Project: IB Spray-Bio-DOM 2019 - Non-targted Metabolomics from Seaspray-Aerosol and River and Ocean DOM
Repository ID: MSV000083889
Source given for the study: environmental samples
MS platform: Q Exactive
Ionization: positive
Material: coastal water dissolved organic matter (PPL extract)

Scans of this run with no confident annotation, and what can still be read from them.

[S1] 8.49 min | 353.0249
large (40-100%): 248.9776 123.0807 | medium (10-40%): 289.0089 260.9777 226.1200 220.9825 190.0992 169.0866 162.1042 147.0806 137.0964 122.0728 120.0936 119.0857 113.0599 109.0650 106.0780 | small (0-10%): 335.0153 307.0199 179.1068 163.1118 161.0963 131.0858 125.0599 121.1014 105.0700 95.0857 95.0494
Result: Losses from the precursor: CH2O2 + H2O to 289.0089, C5H8O4 to 220.9825. Low-mass fragments fit 137.0964 C9H13O+, 131.0858 C10H11+, 125.0599 C7H9O2+, 123.0807 C8H11O+, 121.1014 C9H13+, 119.0857 C9H11+, 113.0599 C6H9O2+, 109.0650 C7H9O+, 105.0700 C8H9+, 95.0857 C7H11+, 95.0494 C6H7O+. Candidate ion formulas, none certain: C16H14ClO5S+ (score 0.17, explains 96%); C17H14KO4S+ (score 0.08, explains 96%).

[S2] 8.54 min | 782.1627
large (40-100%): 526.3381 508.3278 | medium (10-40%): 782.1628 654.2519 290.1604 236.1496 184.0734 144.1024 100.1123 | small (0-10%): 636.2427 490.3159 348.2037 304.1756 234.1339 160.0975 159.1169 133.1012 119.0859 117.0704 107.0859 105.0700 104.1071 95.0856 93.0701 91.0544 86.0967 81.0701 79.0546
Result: Low-mass fragments fit 144.1024 C7H14NO2+, 105.0700 C8H9+, 104.1071 C5H14NO+, 100.1123 C6H14N+.

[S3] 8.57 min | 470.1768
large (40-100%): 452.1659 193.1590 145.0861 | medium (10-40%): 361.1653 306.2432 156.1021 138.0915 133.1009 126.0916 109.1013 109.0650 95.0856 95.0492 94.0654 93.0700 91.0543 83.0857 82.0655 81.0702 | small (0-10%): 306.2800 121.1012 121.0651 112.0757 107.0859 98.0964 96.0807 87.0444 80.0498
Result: Losses from the precursor: H2O to 452.1659. Candidate ion formulas, none certain: C20H28N3O10+ (score 0.58, explains 91%); C23H33ClNO5S+ (score 0.19, explains 100%). Top candidate: [M+H]+ of C20H27N3O10. Assuming C20H28N3O10+: main product ions: 452.1659 C20H26N3O9+, 193.1590 C13H21O+, 156.1021 C8H14NO2+, 145.0861 C7H13O3+, 138.0915 C8H12NO+, 133.1009 C10H13+, 126.0916 C7H12NO+, 121.1012 C9H13+, 121.0651 C8H9O+, 112.0757 C6H10NO+, 109.1013 C8H13+, 109.0650 C7H9O+, 107.0859 C8H11+, 98.0964 C6H12N+, 96.0807 C6H10N+, 95.0856 C7H11+, 95.0492 C6H7O+, 94.0654 C6H8N+, 93.0700 C7H9+, 91.0543 C7H7+, 87.0444 C4H7O2+, 83.0857 C6H11+, 82.0655 C5H8N+, 81.0702 C6H9+, 80.0498 C5H6N+.

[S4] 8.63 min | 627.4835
large (40-100%): 519.4202 149.1327 [C11H17+] 145.1013 [C11H13+] 135.1169 [C10H15+] 133.1013 [C10H13+] 121.1013 [C9H13+] 109.1013 [C8H13+] 107.0857 [C8H11+] 105.0700 [C8H9+] 95.0856 [C7H11+] 93.0700 [C7H9+] 81.0701 [C6H9+] | medium (10-40%): 537.4309 [C36H57O3+ (loss of H10O5)] 387.3629 [C27H47O+] 369.3522 175.1483 [C13H19+] 171.1169 [C13H15+] 163.1483 [C12H19+] 161.1327 [C12H17+] 159.1171 [C12H15+] 147.1170 [C11H15+] 131.0857 [C10H11+] 125.0599 [C7H9O2+] 123.1170 [C9H15+] 119.0857 [C9H11+] 91.0543 [C7H7+] 83.0858 [C6H11+] 79.0545 [C6H7+]
Result: Likely formula C36H66O8 ([M+H]+, ion C36H67O8+). Estimated probability 0.84.

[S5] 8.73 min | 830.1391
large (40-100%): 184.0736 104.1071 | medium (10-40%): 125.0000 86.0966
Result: Low-mass fragments fit 104.1071 C5H14NO+, 86.0966 C5H12N+. Possible markers: 104.1071 (choline).

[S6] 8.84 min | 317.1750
large (40-100%): 317.1747 [precursor] | medium (10-40%): 299.2014 299.1651 [C19H23O3+ (loss of H2O)] 271.1701 [C18H23O2+ (loss of CH2O2)] 257.1543 [C17H21O2+ (loss of C2H4O2)] 253.1597 [C18H21O+ (loss of CH2O2 + H2O)] 239.1432 [C17H19O+ (loss of C2H6O3)] 211.1482 [C16H19+] 197.1326 [C15H17+] 185.1330 [C14H17+] 175.1119 [C12H15O+] 173.0963 [C12H13O+] 171.1171 [C13H15+] 161.0965 [C11H13O+] 159.1172 [C12H15+] 157.1012 [C12H13+] 145.1014 [C11H13+] 135.0804 [C9H11O+] 133.1014 [C10H13+] 131.0857 [C10H11+] 121.1012 [C9H13+] 119.0857 [C9H11+] 109.1014 [C8H13+] 107.0857 [C8H11+] 105.0701 [C8H9+] 95.0858 [C7H11+] 93.0700 [C7H9+] 81.0701 [C6H9+]
Result: Likely formula C19H24O4 ([M+H]+, ion C19H25O4+). Estimated probability 0.74.

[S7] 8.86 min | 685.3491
large (40-100%): 685.3497 [precursor] | medium (10-40%): 267.1384 [C18H19O2+] 234.1129 [C13H16NO3+] 173.0964 [C12H13O+] 135.0806 [C9H11O+] | small (0-10%): 667.3382 [C40H47N2O7+ (loss of H2O)] 551.2790 [C36H39O5+] 533.2653 [C31H37N2O6+] 457.2330 [C25H33N2O6+] 439.2245 [C25H31N2O5+] 413.2091 358.2015 [C21H28NO4+] 340.1919 [C21H26NO3+] 241.1221 215.1275 [C11H19O4+] 161.0963 [C11H13O+] 147.0807 [C10H11O+] 145.1018 [C11H13+] 145.0652 133.0649 [C9H9O+] 130.0862 [C6H12NO2+] 112.0758 [C6H10NO+] 107.0857 107.0492 [C7H7O+] 105.0699 [C8H9+] 100.0395 [C4H6NO2+] 95.0494 86.0602 [C4H8NO+]
Result: Likely formula C40H48N2O8 ([M+H]+, ion C40H49N2O8+). Estimated probability 0.75.

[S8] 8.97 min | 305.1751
large (40-100%): 305.1763 [precursor] 287.1660 | medium (10-40%): 287.2020 259.1709 245.1538 [C16H21O2+ (loss of C2H4O2)] 241.1590 [C17H21O+ (loss of CH2O2 + H2O)] 231.1019 [C14H15O3+ (loss of C4H10O)] 227.1431 [C16H19O+ (loss of C2H6O3)] 207.1385 [C13H19O2+ (loss of C5H6O2)] 189.1276 [C13H17O+] 185.1327 [C14H17+] 171.1171 [C13H15+] 161.0961 [C11H13O+] 159.1171 [C12H15+] 157.1015 [C12H13+] 151.0757 [C9H11O2+] 149.0964 [C10H13O+] 149.0600 [C9H9O2+] 145.1013 [C11H13+] 135.0806 [C9H11O+] 133.1014 [C10H13+] 123.0806 [C8H11O+] 121.1014 [C9H13+] 119.0858 [C9H11+] 109.1013 [C8H13+] 109.0650 [C7H9O+] 107.0858 [C8H11+] 95.0858 [C7H11+]
Result: The ion is C18H25O4+. Estimated probability 1.00.

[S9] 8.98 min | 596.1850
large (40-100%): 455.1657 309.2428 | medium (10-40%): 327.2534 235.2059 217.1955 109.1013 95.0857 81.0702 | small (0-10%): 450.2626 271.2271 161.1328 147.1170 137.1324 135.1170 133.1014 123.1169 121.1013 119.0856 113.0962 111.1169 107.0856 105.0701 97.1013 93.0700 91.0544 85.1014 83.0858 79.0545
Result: Losses from the precursor: C2H8NO4P to 455.1657. Low-mass fragments fit 161.1328 C12H17+, 147.1170 C11H15+, 135.1170 C10H15+, 133.1014 C10H13+, 123.1169 C9H15+, 121.1013 C9H13+, 119.0856 C9H11+, 113.0962 C7H13O+, 109.1013 C8H13+, 107.0856 C8H11+, 97.1013 C7H13+, 95.0857 C7H11+, 93.0700 C7H9+, 85.1014 C6H13+, 83.0858 C6H11+, 81.0702 C6H9+.

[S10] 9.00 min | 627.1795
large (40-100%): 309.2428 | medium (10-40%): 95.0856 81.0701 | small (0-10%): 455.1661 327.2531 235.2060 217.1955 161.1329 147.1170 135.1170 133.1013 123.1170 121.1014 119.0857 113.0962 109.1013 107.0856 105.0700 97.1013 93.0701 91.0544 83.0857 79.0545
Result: Low-mass fragments fit 109.1013 C8H13+, 95.0856 C7H11+, 81.0701 C6H9+.

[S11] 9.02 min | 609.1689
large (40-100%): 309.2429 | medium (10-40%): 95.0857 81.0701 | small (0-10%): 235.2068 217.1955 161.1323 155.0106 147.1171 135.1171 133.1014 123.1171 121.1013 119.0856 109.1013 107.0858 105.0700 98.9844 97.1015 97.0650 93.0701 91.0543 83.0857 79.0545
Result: Low-mass fragments fit 109.1013 C8H13+, 95.0857 C7H11+, 93.0701 C7H9+, 81.0701 C6H9+.

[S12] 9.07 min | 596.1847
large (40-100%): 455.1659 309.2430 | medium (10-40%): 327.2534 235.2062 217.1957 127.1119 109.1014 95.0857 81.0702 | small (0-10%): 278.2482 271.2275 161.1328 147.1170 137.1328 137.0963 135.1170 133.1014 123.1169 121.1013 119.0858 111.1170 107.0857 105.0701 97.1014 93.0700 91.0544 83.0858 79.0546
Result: Losses from the precursor: C2H8NO4P to 455.1659. Low-mass fragments fit 161.1328 C12H17+, 147.1170 C11H15+, 135.1170 C10H15+, 133.1014 C10H13+, 127.1119 C8H15O+, 123.1169 C9H15+, 121.1013 C9H13+, 119.0858 C9H11+, 109.1014 C8H13+, 107.0857 C8H11+, 97.1014 C7H13+, 95.0857 C7H11+, 93.0700 C7H9+, 83.0858 C6H11+, 81.0702 C6H9+.

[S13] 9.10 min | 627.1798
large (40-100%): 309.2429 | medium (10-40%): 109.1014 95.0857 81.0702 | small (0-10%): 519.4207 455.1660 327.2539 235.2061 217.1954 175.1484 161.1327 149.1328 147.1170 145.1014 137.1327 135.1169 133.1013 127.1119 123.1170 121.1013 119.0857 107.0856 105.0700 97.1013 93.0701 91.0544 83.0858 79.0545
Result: Low-mass fragments fit 147.1170 C11H15+, 135.1169 C10H15+, 133.1013 C10H13+, 123.1170 C9H15+, 121.1013 C9H13+, 119.0857 C9H11+, 109.1014 C8H13+, 107.0856 C8H11+, 105.0700 C8H9+, 95.0857 C7H11+, 93.0701 C7H9+, 83.0858 C6H11+, 81.0702 C6H9+. Candidate ion formulas, none certain: C23H36N2O16P+ (score 0.10, explains 100%).

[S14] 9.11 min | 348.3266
large (40-100%): 256.2709 91.0544 [C7H7+] | medium (10-40%): 171.1172 [C13H15+] | small (0-10%): 331.2033 331.1607 313.1920 312.3372 310.3215 302.1931 271.1778 256.2411 240.2752 238.2596 119.0856 [C9H11+] 95.0858 83.0494 81.0704
Result: Likely formula C23H42NO ([M]+, ion C23H42NO+). A better scan would help confirm this. Estimated probability 0.83.
Structure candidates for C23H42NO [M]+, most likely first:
  0.10 CCCCCCCCCCCCC(O)C[N+](C)(C)Cc1ccccc1 (in silico)
  0.90 something else

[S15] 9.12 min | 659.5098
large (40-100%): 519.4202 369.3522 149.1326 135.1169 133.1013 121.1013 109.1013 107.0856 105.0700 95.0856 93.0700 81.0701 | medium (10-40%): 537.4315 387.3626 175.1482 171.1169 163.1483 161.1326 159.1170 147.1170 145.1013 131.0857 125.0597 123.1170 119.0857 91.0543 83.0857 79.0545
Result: Low-mass fragments fit 171.1169 C13H15+, 163.1483 C12H19+, 161.1326 C12H17+, 159.1170 C12H15+, 149.1326 C11H17+, 147.1170 C11H15+, 145.1013 C11H13+, 135.1169 C10H15+, 133.1013 C10H13+, 131.0857 C10H11+, 125.0597 C7H9O2+, 123.1170 C9H15+, 121.1013 C9H13+, 119.0857 C9H11+, 109.1013 C8H13+, 107.0856 C8H11+, 105.0700 C8H9+, 95.0856 C7H11+, 93.0700 C7H9+, 91.0543 C7H7+, 83.0857 C6H11+, 81.0701 C6H9+, 79.0545 C6H7+. Possible markers: 91.0543 (benzyl or tropylium).

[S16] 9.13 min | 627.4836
large (40-100%): 309.2428 [C19H33O3+] | medium (10-40%): 147.1171 [C11H15+] 135.1170 [C10H15+] 133.1013 [C10H13+] 121.1013 [C9H13+] 109.1014 [C8H13+] 107.0857 [C8H11+] 105.0700 [C8H9+] 95.0856 [C7H11+] 93.0700 [C7H9+] 81.0701 [C6H9+] | small (0-10%): 537.4286 519.4193 455.1665 369.3515 217.1959 [C16H25+] 175.1484 [C13H19+] 161.1327 [C12H17+] 159.1173 [C12H15+] 149.1327 [C11H17+] 145.1015 [C11H13+] 131.0857 [C10H11+] 123.1170 [C9H15+] 119.0858 [C9H11+] 97.1013 [C7H13+] 91.0543 [C7H7+] 83.0858 [C6H11+] 79.0545 [C6H7+]
Result: Likely formula C36H66O8 ([M+H]+, ion C36H67O8+). A better scan would help confirm this. Estimated probability 0.78.

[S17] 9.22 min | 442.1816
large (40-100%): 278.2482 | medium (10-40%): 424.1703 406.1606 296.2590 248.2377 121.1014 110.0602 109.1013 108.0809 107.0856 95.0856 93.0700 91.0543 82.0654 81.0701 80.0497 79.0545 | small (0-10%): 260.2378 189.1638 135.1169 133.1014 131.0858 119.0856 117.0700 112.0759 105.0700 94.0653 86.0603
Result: Losses from the precursor: H2O to 424.1703, 2 H2O to 406.1606. Low-mass fragments fit 135.1169 C10H15+, 133.1014 C10H13+, 131.0858 C10H11+, 121.1014 C9H13+, 119.0856 C9H11+, 117.0700 C9H9+, 112.0759 C6H10NO+, 110.0602 C6H8NO+, 109.1013 C8H13+, 108.0809 C7H10N+, 107.0856 C8H11+, 105.0700 C8H9+, 95.0856 C7H11+, 94.0653 C6H8N+, 93.0700 C7H9+, 91.0543 C7H7+, 86.0603 C4H8NO+, 82.0654 C5H8N+, 81.0701 C6H9+, 80.0497 C5H6N+, 79.0545 C6H7+.

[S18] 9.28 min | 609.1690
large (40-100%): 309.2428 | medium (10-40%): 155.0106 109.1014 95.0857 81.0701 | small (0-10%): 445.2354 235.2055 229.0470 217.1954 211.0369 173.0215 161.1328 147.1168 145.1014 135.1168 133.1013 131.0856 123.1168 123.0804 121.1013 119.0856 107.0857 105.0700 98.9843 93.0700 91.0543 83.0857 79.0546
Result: Low-mass fragments fit 147.1168 C11H15+, 135.1168 C10H15+, 133.1013 C10H13+, 123.1168 C9H15+, 121.1013 C9H13+, 119.0856 C9H11+, 109.1014 C8H13+, 107.0857 C8H11+, 105.0700 C8H9+, 95.0857 C7H11+, 93.0700 C7H9+, 81.0701 C6H9+.

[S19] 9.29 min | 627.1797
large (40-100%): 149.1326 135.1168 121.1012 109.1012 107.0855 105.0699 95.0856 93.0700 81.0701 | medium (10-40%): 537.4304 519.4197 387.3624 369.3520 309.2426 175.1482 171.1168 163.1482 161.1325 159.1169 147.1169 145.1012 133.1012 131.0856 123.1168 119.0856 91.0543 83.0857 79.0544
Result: Low-mass fragments fit 171.1168 C13H15+, 163.1482 C12H19+, 161.1325 C12H17+, 159.1169 C12H15+, 149.1326 C11H17+, 147.1169 C11H15+, 145.1012 C11H13+, 135.1168 C10H15+, 133.1012 C10H13+, 131.0856 C10H11+, 123.1168 C9H15+, 121.1012 C9H13+, 119.0856 C9H11+, 109.1012 C8H13+, 107.0855 C8H11+, 105.0699 C8H9+, 95.0856 C7H11+, 93.0700 C7H9+, 91.0543 C7H7+, 83.0857 C6H11+, 81.0701 C6H9+, 79.0544 C6H7+. Possible markers: 91.0543 (benzyl or tropylium).
